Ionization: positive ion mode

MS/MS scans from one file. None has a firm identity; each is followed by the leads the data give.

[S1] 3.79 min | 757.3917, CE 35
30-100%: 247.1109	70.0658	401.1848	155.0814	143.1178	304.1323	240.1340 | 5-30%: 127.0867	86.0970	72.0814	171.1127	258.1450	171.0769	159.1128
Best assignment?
Low-mass fragments fit 171.1127 C8H15N2O2+, 171.0769 C7H11N2O3+, 159.1128 C7H15N2O2+, 155.0814 C7H11N2O2+, 143.1178 C7H15N2O+, 127.0867 C6H11N2O+, 86.0970 C5H12N+.

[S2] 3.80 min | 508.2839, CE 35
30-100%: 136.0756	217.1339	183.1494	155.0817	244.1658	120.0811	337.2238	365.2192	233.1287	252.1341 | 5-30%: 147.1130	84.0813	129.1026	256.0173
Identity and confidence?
Ranked ion formulas (unconfirmed): C26H42N3O5S+, score 0.13. Low-mass fragments fit 155.0817 C7H11N2O2+, 147.1130 C6H15N2O2+, 136.0756 C8H10NO+, 129.1026 C6H13N2O+, 120.0811 C8H10N+, 84.0813 C5H10N+.

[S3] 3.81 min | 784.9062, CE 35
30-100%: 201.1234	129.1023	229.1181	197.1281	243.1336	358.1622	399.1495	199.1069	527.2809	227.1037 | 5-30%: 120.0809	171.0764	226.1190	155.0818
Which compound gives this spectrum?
Low-mass fragments fit 171.0764 C7H11N2O3+, 155.0818 C7H11N2O2+, 129.1023 C6H13N2O+, 120.0809 C8H10N+.

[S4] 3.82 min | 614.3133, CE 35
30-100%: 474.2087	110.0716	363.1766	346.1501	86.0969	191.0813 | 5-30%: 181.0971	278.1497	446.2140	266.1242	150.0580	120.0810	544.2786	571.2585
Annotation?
Low-mass fragments fit 120.0810 C8H10N+, 110.0716 C5H8N3+, 86.0969 C5H12N+.

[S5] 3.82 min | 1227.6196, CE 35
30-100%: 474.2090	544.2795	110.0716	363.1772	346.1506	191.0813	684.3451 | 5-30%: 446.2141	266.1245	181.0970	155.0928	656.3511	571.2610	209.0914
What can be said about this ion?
Low-mass fragments fit 155.0928 C6H11N4O+, 110.0716 C5H8N3+.

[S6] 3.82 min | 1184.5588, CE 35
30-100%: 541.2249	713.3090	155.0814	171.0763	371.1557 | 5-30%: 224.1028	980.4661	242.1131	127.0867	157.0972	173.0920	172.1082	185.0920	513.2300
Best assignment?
Low-mass fragments fit 173.0920 C7H13N2O3+, 172.1082 C7H14N3O2+, 171.0763 C7H11N2O3+, 157.0972 C7H13N2O2+, 155.0814 C7H11N2O2+, 127.0867 C6H11N2O+.

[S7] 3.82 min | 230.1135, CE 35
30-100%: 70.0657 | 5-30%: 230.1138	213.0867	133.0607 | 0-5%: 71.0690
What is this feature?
[M+H]+ of C9H15N3O4; a weak lead is prolylasparagine, NC(=O)CC(NC(=O)C1CCCN1)C(=O)O or something close to it. Likely class: Peptidomimetics.
Ranked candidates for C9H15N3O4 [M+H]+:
- prolylasparagine, NC(=O)CC(NC(=O)C1CCCN1)C(=O)O (0.69)
- none of these (0.31)
Annotated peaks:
- m/z 70.0657 C4H8N+ (loss of C5H8N2O4)
- m/z 133.0607 C4H9N2O3+ (loss of C5H7NO)
- m/z 213.0867 C9H13N2O4+ (loss of NH3)
- m/z 230.1138 C9H16N3O4+ precursor

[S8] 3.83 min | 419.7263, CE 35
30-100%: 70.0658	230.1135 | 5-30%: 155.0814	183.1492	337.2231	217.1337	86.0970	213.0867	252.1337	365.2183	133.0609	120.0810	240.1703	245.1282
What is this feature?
Low-mass fragments fit 155.0814 C7H11N2O2+, 120.0810 C8H10N+.

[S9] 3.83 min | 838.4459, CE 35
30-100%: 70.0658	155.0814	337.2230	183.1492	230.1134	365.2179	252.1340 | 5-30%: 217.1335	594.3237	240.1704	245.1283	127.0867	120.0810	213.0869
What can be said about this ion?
[M+H]+ of C41H59N9O10; a weak lead is CCC(C)C(NC(=O)C1CCCN1C(=O)CNC(=O)C1CCCN1C(=O)C(Cc1ccccc1)NC(=O)C1CCCN1)C(=O)N1CCCC1C(=O)NC(CC(N)=O)C(=O)O or something close to it.
Ranked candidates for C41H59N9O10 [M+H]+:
- CCC(C)C(NC(=O)C1CCCN1C(=O)CNC(=O)C1CCCN1C(=O)C(Cc1ccccc1)NC(=O)C1CCCN1)C(=O)N1CCCC1C(=O)NC(CC(N)=O)C(=O)O (0.42)
- CC(C)CC(NC(=O)C1CCCN1C(=O)CNC(=O)C1CCCN1C(=O)C(Cc1ccccc1)NC(=O)C1CCCN1)C(=O)N1CCCC1C(=O)NC(CC(N)=O)C(=O)O (in silico) (0.03)
- none of these (0.55)
Annotated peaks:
- m/z 70.0658 C4H8N+
- m/z 120.0810 C8H10N+
- m/z 127.0867 C6H11N2O+
- m/z 155.0814 C7H11N2O2+
- m/z 183.1492 C10H19N2O+
- m/z 213.0869 C9H13N2O4+
- m/z 217.1335 C13H17N2O+
- m/z 230.1134 C9H16N3O4+
- m/z 240.1704 C12H22N3O2+
- m/z 245.1283 C14H17N2O2+
- m/z 252.1340 C12H18N3O3+

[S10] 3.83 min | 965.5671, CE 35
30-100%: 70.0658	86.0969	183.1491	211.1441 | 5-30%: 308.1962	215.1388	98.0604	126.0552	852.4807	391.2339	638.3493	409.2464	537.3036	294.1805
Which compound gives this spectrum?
[M+H]+ of C45H76N10O13; a weak lead is CCC(C)C(N)C(=O)N1CCCC1C(=O)N1CCCC1C(=O)NC(CC(C)C)C(=O)NC(C(=O)NC(CCC(N)=O)C(=O)NC(C(=O)N1CCCC1C(=O)NC(C(=O)O)C(C)C)C(C)O)C(C)O or something close to it. Likely class: Polypeptides.
Annotated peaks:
- m/z 70.0658 C4H8N+
- m/z 86.0969 C5H12N+
- m/z 98.0604 C5H8NO+
- m/z 126.0552 C6H8NO2+
- m/z 183.1491 C10H19N2O+
- m/z 211.1441 C11H19N2O2+
- m/z 215.1388 C10H19N2O3+
- m/z 294.1805 C13H22N6O2+•
- m/z 308.1962 C14H24N6O2+•
- m/z 409.2464 C21H29N8O+

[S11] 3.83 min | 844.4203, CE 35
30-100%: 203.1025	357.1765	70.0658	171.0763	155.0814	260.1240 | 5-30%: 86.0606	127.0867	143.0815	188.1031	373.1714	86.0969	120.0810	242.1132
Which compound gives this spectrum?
Best ion formula, uncertain: C39H58N9O12+.
Annotated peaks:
- m/z 70.0658 C4H8N+
- m/z 86.0606 C4H8NO+
- m/z 86.0969 C5H12N+
- m/z 120.0810 C8H10N+
- m/z 127.0867 C6H11N2O+
- m/z 143.0815 C6H11N2O2+
- m/z 155.0814 C7H11N2O2+
- m/z 171.0763 C7H11N2O3+
- m/z 188.1031 C7H14N3O3+
- m/z 203.1025 C8H15N2O4+
- m/z 242.1132 C10H16N3O4+
- m/z 260.1240 C10H18N3O5+

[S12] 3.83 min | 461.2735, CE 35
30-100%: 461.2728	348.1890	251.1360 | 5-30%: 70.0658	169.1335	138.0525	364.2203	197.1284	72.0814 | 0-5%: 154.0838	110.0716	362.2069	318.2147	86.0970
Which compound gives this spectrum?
Likely formula C22H38N4O5 ([M+Na]+, ion C22H38N4NaO5+). Likely class: Polypeptides.
Ranked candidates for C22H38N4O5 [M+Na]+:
- CC(C)CC(N)C(=O)N1CCCC1C(=O)NC(CC(C)C)C(=O)N1CCCC1C(=O)O (in silico) (0.07)
- CCC(C)C(NC(=O)C1CCCN1C(=O)C(N)CC(C)C)C(=O)N1CCCC1C(=O)O (in silico) (0.05)
- CCC(C)C(N)C(=O)N1CCCC1C(=O)NC(CC(C)C)C(=O)N1CCCC1C(=O)O (in silico) (0.03)
- none of these (0.85)
Annotated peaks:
- m/z 70.0658 C4H8N+
- m/z 72.0814 C4H10N+
- m/z 86.0970 C5H12N+
- m/z 110.0716 C5H8N3+
- m/z 138.0525 C5H9NNaO2+
- m/z 154.0838 C6H13NNaO2+
- m/z 169.1335 C9H17N2O+
- m/z 197.1284 C10H17N2O2+
- m/z 318.2147 C16H29N3NaO2+ (loss of C6H9NO3)
- m/z 348.1890 C16H27N3NaO4+ (loss of C6H11NO)
- m/z 364.2203 C17H31N3NaO4+ (loss of C5H7NO)
- m/z 461.2728 C22H38N4NaO5+ precursor

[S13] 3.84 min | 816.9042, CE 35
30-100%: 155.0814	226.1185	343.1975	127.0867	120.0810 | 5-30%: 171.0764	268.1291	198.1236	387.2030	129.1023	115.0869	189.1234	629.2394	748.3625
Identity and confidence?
Low-mass fragments fit 171.0764 C7H11N2O3+, 155.0814 C7H11N2O2+, 129.1023 C6H13N2O+, 127.0867 C6H11N2O+, 120.0810 C8H10N+, 115.0869 C5H11N2O+.

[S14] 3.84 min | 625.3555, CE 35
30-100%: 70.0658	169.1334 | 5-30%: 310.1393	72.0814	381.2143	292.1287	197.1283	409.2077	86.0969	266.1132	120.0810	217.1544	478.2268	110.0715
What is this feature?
Likely formula C29H48N6O9 ([M+H]+, ion C29H49N6O9+).
Annotated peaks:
- m/z 70.0658 C4H8N+
- m/z 72.0814 C4H10N+
- m/z 86.0969 C5H12N+
- m/z 110.0715 C5H8N3+
- m/z 120.0810 C8H10N+
- m/z 169.1334 C9H17N2O+
- m/z 197.1283 C10H17N2O2+
- m/z 217.1544 C10H21N2O3+
- m/z 266.1132 C12H16N3O4+
- m/z 292.1287 C14H18N3O4+
- m/z 310.1393 C14H20N3O5+
- m/z 381.2143 C18H29N4O5+
- m/z 409.2077 C19H29N4O6+

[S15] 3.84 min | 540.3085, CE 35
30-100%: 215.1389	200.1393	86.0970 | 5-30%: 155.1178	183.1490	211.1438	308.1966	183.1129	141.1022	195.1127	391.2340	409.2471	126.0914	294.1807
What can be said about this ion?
Low-mass fragments fit 155.1178 C8H15N2O+, 141.1022 C7H13N2O+, 126.0914 C7H12NO+, 86.0970 C5H12N+.

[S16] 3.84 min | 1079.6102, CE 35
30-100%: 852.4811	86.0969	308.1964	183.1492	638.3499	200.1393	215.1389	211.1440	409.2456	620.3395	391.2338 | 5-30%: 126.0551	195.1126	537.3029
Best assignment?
[M+H]+ of C49H82N12O15; a weak lead is CCC(C)C(NC(=O)C(N)CC(N)=O)C(=O)N1CCCC1C(=O)N1CCCC1C(=O)NC(CC(C)C)C(=O)NC(C(=O)NC(CCC(N)=O)C(=O)NC(C(=O)N1CCCC1C(=O)NC(C(=O)O)C(C)C)C(C)O)C(C)O or something close to it.
Ranked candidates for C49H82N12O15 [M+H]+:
- CCC(C)C(NC(=O)C(N)CC(N)=O)C(=O)N1CCCC1C(=O)N1CCCC1C(=O)NC(CC(C)C)C(=O)NC(C(=O)NC(CCC(N)=O)C(=O)NC(C(=O)N1CCCC1C(=O)NC(C(=O)O)C(C)C)C(C)O)C(C)O (0.29)
- none of these (0.71)
Annotated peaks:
- m/z 86.0969 C5H12N+
- m/z 126.0551 C6H8NO2+
- m/z 183.1492 C10H19N2O+
- m/z 195.1126 C10H15N2O2+
- m/z 200.1393 C9H18N3O2+
- m/z 211.1440 C11H19N2O2+
- m/z 215.1389 C10H19N2O3+

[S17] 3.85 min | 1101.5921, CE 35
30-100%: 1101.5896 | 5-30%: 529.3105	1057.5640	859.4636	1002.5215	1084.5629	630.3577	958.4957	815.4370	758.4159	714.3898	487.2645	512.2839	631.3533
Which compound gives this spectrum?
Likely formula C49H82N12O15 ([M+Na]+, ion C49H82N12NaO15+). This ion alone may not settle the call.
Annotated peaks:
- m/z 958.4957 C42H69N11NaO13+ (loss of C7H13NO2)
- m/z 1002.5215 C44H73N11NaO14+ (loss of C5H9NO)
- m/z 1057.5640 C47H78N12NaO14+ (loss of C2H4O)
- m/z 1101.5896 C49H82N12NaO15+ precursor

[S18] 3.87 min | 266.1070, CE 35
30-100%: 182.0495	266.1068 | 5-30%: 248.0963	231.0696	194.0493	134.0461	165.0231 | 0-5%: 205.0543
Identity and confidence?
[M+H]+ of C11H15N5OS, probably CSc1nc(NCC=C(C)CO)c2[nH]cnc2n1. Likely class: Imidazopyrimidines.
Ranked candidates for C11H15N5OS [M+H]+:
- CSc1nc(NCC=C(C)CO)c2[nH]cnc2n1 (0.80)
- none of these (0.20)
Annotated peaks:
- m/z 134.0461 C5H4N5+ (loss of C6H12OS)
- m/z 165.0231 C6H5N4S+ (loss of C5H11NO)
- m/z 182.0495 C6H8N5S+ (loss of C5H8O)
- m/z 194.0493 C7H8N5S+ (loss of C4H8O)
- m/z 231.0696 C11H11N4S+ (loss of H2O + NH3)
- m/z 248.0963 C11H14N5S+ (loss of H2O)
- m/z 266.1068 C11H16N5OS+ precursor

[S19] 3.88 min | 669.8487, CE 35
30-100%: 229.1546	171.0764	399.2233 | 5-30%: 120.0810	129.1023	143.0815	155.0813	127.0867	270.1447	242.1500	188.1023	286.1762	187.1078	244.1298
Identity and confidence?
Low-mass fragments fit 171.0764 C7H11N2O3+, 155.0813 C7H11N2O2+, 143.0815 C6H11N2O2+, 129.1023 C6H13N2O+, 127.0867 C6H11N2O+, 120.0810 C8H10N+.

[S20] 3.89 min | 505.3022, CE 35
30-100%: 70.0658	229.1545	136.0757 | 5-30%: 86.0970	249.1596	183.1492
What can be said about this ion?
[M+H]+ of C26H40N4O6; a weak lead is CCC(C)C(NC(=O)C1CCCN1C(=O)C(NC(=O)C(N)Cc1ccc(O)cc1)C(C)CC)C(=O)O or something close to it.
Annotated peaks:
- m/z 70.0658 C4H8N+
- m/z 86.0970 C5H12N+
- m/z 136.0757 C8H10NO+
- m/z 183.1492 C10H19N2O+
- m/z 229.1545 C11H21N2O3+
- m/z 249.1596 C14H21N2O2+

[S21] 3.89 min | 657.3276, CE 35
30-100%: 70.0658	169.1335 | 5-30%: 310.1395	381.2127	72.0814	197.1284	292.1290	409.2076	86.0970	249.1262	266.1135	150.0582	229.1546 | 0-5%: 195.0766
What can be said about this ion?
Low-mass fragments fit 169.1335 C9H17N2O+, 86.0970 C5H12N+.

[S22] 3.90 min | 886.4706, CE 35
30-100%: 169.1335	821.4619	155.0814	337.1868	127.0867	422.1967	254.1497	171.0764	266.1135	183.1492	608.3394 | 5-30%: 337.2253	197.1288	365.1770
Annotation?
Low-mass fragments fit 171.0764 C7H11N2O3+, 169.1335 C9H17N2O+, 155.0814 C7H11N2O2+, 127.0867 C6H11N2O+.

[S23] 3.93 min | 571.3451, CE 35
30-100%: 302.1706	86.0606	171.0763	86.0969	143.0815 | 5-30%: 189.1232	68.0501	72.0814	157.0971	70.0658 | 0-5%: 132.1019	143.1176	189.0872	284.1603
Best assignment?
Best ion formula, uncertain: C26H47N6O8+. Likely class: Carboxylic acids and derivatives.
Annotated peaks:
- m/z 68.0501 C4H6N+
- m/z 70.0658 C4H8N+
- m/z 72.0814 C4H10N+
- m/z 86.0606 C4H8NO+
- m/z 86.0969 C5H12N+
- m/z 132.1019 C6H14NO2+
- m/z 143.0815 C6H11N2O2+
- m/z 143.1176 C7H15N2O+
- m/z 157.0971 C7H13N2O2+
- m/z 171.0763 C7H11N2O3+
- m/z 189.0872 C7H13N2O4+
- m/z 189.1232 C8H17N2O3+
- m/z 302.1706 C13H24N3O5+

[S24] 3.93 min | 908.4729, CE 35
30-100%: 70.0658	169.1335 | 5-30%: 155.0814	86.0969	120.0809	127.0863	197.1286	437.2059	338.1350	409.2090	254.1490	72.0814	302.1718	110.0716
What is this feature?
Low-mass fragments fit 169.1335 C9H17N2O+, 155.0814 C7H11N2O2+, 127.0863 C6H11N2O+, 120.0809 C8H10N+, 110.0716 C5H8N3+, 86.0969 C5H12N+.

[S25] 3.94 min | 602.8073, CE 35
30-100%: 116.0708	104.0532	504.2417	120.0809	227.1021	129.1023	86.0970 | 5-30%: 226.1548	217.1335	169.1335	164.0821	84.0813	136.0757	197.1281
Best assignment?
Low-mass fragments fit 169.1335 C9H17N2O+, 136.0757 C8H10NO+, 129.1023 C6H13N2O+, 120.0809 C8H10N+, 116.0708 C5H10NO2+, 86.0970 C5H12N+, 84.0813 C5H10N+.

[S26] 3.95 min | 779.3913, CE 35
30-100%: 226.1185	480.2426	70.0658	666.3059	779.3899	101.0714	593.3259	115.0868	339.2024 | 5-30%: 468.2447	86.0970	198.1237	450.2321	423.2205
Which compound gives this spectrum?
Best ion formula, uncertain: C33H56N8NaO12+. This ion alone may not settle the call.
Annotated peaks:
- m/z 70.0658 C4H8N+
- m/z 86.0970 C5H12N+
- m/z 101.0714 C4H9N2O+
- m/z 115.0868 C5H11N2O+
- m/z 198.1237 C9H16N3O2+
- m/z 226.1185 C10H16N3O3+
- m/z 666.3059 C27H45N7NaO11+ (loss of C6H11NO)
- m/z 779.3899 C33H56N8NaO12+ precursor

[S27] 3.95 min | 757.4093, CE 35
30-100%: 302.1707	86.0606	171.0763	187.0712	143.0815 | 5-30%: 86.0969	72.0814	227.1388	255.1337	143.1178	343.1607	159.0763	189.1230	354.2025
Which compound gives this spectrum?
Best ion formula, uncertain: C33H57N8O12+.
Annotated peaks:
- m/z 72.0814 C4H10N+
- m/z 86.0606 C4H8NO+
- m/z 86.0969 C5H12N+
- m/z 143.0815 C6H11N2O2+
- m/z 143.1178 C7H15N2O+
- m/z 159.0763 C6H11N2O3+
- m/z 171.0763 C7H11N2O3+
- m/z 187.0712 C7H11N2O4+
- m/z 189.1230 C8H17N2O3+
- m/z 227.1388 C11H19N2O3+
- m/z 255.1337 C12H19N2O4+
- m/z 302.1707 C13H24N3O5+
- m/z 354.2025 C17H28N3O5+

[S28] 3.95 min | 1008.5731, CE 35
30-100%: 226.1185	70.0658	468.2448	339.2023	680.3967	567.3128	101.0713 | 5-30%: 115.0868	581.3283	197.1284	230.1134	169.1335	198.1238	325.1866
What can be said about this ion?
[M+H]+ of C46H77N11O14; a weak lead is CCC(C)C(NC(=O)C(CCC(=O)O)NC(=O)C(CC(C)C)NC(=O)C(CCC(N)=O)NC(=O)C1CCCN1C(=O)C(N)C(C)C)C(=O)NC(C(=O)N1CCCC1C(=O)NC(CC(N)=O)C(=O)O)C(C)C or something close to it.
Ranked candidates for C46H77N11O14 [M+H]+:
- CCC(C)C(NC(=O)C(CCC(=O)O)NC(=O)C(CC(C)C)NC(=O)C(CCC(N)=O)NC(=O)C1CCCN1C(=O)C(N)C(C)C)C(=O)NC(C(=O)N1CCCC1C(=O)NC(CC(N)=O)C(=O)O)C(C)C (0.24)
- none of these (0.76)
Annotated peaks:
- m/z 70.0658 C4H8N+
- m/z 101.0713 C4H9N2O+
- m/z 115.0868 C5H11N2O+
- m/z 169.1335 C9H17N2O+
- m/z 197.1284 C10H17N2O2+
- m/z 198.1238 C9H16N3O2+
- m/z 226.1185 C10H16N3O3+
- m/z 230.1134 C9H16N3O4+
- m/z 581.3283 C26H49N2O12+

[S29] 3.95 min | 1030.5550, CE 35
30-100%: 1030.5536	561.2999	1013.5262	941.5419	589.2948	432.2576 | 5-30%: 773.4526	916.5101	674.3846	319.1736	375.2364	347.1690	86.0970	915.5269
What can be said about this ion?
Best ion formula, uncertain: C46H77N11NaO14+.
Annotated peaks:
- m/z 86.0970 C5H12N+
- m/z 915.5269 C42H72N10NaO11+ (loss of C4H5NO3)
- m/z 1013.5262 C46H74N10NaO14+ (loss of NH3)
- m/z 1030.5536 C46H77N11NaO14+ precursor
